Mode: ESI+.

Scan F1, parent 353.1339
201.0911	6	C13H13O2+
219.1975	17
246.1125	6	C14H16NO3+
272.0915	5	C15H14NO4+ (loss of CH7NO3)
289.1182	11	C15H17N2O4+ (loss of CH2O2 + H2O)
291.1339	7	C15H19N2O4+ (loss of CH2O3)
292.1183	5	C15H18NO5+ (loss of CH3NO2)
293.1136	7	C14H17N2O5+ (loss of C2H4O2)
293.1498	5
303.0979	7	C15H15N2O5+ (loss of CH6O2)
307.1311	12
317.1155	7
321.1089	14	C15H17N2O6+ (loss of CH4O)
321.1445	15
335.1252	57	C16H19N2O6+ (loss of H2O)
335.1602	22
336.1075	7	C16H18NO7+ (loss of NH3)
353.1341	100	precursor
Call: Ion formula probably C16H21N2O7+. tR 2.8 min.

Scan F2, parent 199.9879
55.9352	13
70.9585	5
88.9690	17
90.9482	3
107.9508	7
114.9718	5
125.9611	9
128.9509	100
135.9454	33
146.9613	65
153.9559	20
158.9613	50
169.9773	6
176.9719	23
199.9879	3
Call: Likely inorganic or metal-containing ion. tR 2.7 min.

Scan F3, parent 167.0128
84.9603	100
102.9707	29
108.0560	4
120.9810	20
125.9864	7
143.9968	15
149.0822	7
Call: Likely inorganic or metal-containing ion. tR 2.6 min.

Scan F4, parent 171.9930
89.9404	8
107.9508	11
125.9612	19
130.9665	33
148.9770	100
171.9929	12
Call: Likely inorganic or metal-containing ion. tR 2.7 min.

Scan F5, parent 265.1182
176.1310	2
177.0907	1
178.0857	1
204.1016	1
217.1684	2
217.1818	3
219.1122	2
229.0971	13	C13H13N2O2+ (loss of 2 H2O)
247.1077	31	C13H15N2O3+ (loss of H2O)
247.1442	3
248.0919	2	C13H14NO4+ (loss of NH3)
248.1278	1
265.1181	100	precursor
Call: Ion C13H17N2O4+, likely [M+H]+ of C13H16N2O4; structure open. tR 2.6 min.

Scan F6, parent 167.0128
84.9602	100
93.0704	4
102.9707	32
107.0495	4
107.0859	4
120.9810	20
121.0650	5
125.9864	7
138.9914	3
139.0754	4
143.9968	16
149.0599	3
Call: Likely inorganic or metal-containing ion. tR 2.7 min.

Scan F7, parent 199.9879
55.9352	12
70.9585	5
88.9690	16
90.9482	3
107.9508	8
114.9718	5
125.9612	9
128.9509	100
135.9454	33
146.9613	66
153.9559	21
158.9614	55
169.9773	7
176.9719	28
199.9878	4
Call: Likely inorganic or metal-containing ion. tR 2.8 min.

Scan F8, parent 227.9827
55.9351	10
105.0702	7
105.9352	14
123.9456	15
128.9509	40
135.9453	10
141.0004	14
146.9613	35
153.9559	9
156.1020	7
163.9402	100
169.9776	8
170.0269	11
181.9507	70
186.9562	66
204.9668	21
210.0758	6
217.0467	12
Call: Likely inorganic or metal-containing ion. tR 2.9 min.

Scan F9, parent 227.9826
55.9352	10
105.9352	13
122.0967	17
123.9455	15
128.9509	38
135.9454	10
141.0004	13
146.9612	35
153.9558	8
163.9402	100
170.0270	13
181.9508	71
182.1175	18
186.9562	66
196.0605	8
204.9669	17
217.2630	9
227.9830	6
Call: Likely inorganic or metal-containing ion. tR 2.7 min.

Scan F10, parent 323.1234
205.0972	5	C11H13N2O2+
237.1232	9	C12H17N2O3+ (loss of C3H2O3)
238.1311	3	C12H18N2O3+•
255.0758	3
259.1080	2	C14H15N2O3+ (loss of CH2O2 + H2O)
263.1025	2	C13H15N2O4+ (loss of C2H4O2)
273.0869	6	C14H13N2O4+ (loss of CH6O2)
273.1230	3
277.1183	3	C14H17N2O4+ (loss of CH2O2)
287.1025	16	C15H15N2O4+ (loss of 2 H2O)
287.1389	2
291.0971	11
291.1344	5
305.1131	26	C15H17N2O5+ (loss of H2O)
305.1491	6
306.0963	2
306.1333	1
323.1238	100	precursor
Call: Ion C15H19N2O6+, likely [M+H]+ of C15H18N2O6; structure open. tR 2.6 min.

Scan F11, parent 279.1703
69.0705	4
86.0970	100	C5H12N+
120.0811	4	C8H10N+
166.0864	7	C9H12NO2+
182.0813	4
219.1124	5	C12H15N2O2+ (loss of C3H8O)
234.1121	3
247.1063	5
261.0869	4
261.1237	14
262.1070	5
279.1696	28	precursor
Call: [M+H]+ of C15H22N2O3; a weak lead is H-Leu-Phe-OH, CC(C)CC(N)C(=O)NC(Cc1ccccc1)C(=O)O or something close to it. tR 2.9 min.
Candidates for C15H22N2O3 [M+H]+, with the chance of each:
- H-Leu-Phe-OH, CC(C)CC(N)C(=O)NC(Cc1ccccc1)C(=O)O (0.26)
- H-Ile-Phe, CCC(C)C(N)C(=O)NC(Cc1ccccc1)C(=O)O (0.07)
- something else (0.67)

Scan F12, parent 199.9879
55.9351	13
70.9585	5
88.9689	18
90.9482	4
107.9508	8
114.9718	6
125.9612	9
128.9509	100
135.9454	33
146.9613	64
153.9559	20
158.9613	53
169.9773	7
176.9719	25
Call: Likely inorganic or metal-containing ion. tR 2.6 min.

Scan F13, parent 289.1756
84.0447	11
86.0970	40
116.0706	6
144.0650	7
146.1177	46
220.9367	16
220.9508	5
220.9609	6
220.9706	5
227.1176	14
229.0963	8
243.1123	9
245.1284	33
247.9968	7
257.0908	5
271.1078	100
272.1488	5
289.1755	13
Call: Ion formula probably C13H25N2O5+. tR 2.9 min.

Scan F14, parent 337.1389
218.2606	10
249.1238	3	C13H17N2O3+ (loss of C3H4O3)
259.1078	2	C14H15N2O3+ (loss of C2H6O3)
273.1241	3	C15H17N2O3+ (loss of CH2O2 + H2O)
275.1393	3	C15H19N2O3+ (loss of CH2O3)
277.1179	6	C14H17N2O4+ (loss of C2H4O2)
287.1030	3	C15H15N2O4+ (loss of CH6O2)
287.1392	5
291.1352	7	C15H19N2O4+ (loss of CH2O2)
293.1492	2
301.1189	3	C16H17N2O4+ (loss of 2 H2O)
305.1125	8
305.1491	8
319.0926	3
319.1299	20	C16H19N2O5+ (loss of H2O)
319.1639	9
320.1123	3
337.1397	100	precursor
Call: Ion formula probably C16H21N2O6+. tR 2.6 min.

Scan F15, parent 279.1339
120.0809	2	C8H10N+
151.0757	2	C9H11O2+
169.0856	2	C9H13O3+
173.0962	2	C12H13O+
215.1064	2
219.1013	2	C13H15O3+ (loss of CH4N2O)
219.1131	4	C12H15N2O2+ (loss of C2H4O2)
219.1378	10
229.1223	3
233.1287	5	C13H17N2O2+ (loss of CH2O2)
234.1125	3	C13H16NO3+ (loss of CH3NO)
247.1080	7	C13H15N2O3+ (loss of CH4O)
247.1328	12
247.1446	4
261.1233	21	C14H17N2O3+ (loss of H2O)
261.1605	3
262.1073	4	C14H16NO4+ (loss of NH3)
279.1341	100	precursor
Call: Ion formula probably C14H19N2O4+. May be an in-source fragment. tR 2.7 min.

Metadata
Source given for the study: Synechococcus and Environmental
Instrument: Q-Exactive HF
Preparation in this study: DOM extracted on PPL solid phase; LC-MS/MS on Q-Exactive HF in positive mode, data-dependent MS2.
Study design: An interlaboratory comparison of dissolved organic matter (DOM) samples analysed by LC-MS/MS in one lab. Samples include environmental and Synechococcus-derived DOM extracts, with dilution or mixing series, plus blanks and a QC mix.
This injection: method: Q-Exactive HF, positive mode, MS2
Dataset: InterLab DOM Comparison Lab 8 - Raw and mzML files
Keywords: InterLab DOM Samples
